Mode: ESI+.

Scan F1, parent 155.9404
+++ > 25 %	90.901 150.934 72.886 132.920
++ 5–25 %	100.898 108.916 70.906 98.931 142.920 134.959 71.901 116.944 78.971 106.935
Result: Reads as inorganic or metal-containing ion. Elutes at 3 s.

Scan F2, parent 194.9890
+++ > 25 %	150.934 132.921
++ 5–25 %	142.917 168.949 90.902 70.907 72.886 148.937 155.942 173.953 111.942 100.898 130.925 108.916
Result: Reads as inorganic or metal-containing ion. Elutes at 3 s.

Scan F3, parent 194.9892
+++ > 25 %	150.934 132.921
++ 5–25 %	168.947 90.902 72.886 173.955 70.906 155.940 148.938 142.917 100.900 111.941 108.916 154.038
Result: Reads as inorganic or metal-containing ion. Elutes at 5 s.

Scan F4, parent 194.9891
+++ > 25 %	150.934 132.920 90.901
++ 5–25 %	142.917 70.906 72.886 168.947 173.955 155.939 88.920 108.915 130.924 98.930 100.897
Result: Reads as inorganic or metal-containing ion. Elutes at 7 s.

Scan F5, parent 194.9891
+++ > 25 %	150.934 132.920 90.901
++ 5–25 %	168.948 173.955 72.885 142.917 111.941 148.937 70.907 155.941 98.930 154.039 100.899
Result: Reads as inorganic or metal-containing ion. Elutes at 9 s.

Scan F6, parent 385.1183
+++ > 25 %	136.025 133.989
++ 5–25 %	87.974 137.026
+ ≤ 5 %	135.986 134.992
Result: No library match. Candidate ion formulas, none certain: C15H21N4O6S+ (score 0.20, explains 97%). Elutes at 25 s.

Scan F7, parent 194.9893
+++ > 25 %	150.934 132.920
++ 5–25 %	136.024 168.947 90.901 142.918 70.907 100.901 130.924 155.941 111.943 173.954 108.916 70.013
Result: Reads as inorganic or metal-containing ion. Elutes at 47 s.

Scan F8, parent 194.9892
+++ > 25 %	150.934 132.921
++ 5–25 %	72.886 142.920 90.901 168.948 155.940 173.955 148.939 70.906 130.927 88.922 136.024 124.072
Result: Reads as inorganic or metal-containing ion. Elutes at 48 s.

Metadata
Species: Xenorhabdus hominickii
Instrument: impact HD
Study design: Four DSMZ bacterial strains were cultured in four DSMZ media at two temperatures and extracted with methanol or water by C18 SPE. The exometabolome was profiled by LC-MS/MS to validate the predicted ngercheumicin nonribosomal peptide cluster of Photobacterium galatheae.
Medium: DSMZ medium 830
Strain: DSM 17903
Extract: methanol
Setting: growth temperature 30 C
Title: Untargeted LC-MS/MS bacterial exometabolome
Tags: Natural products
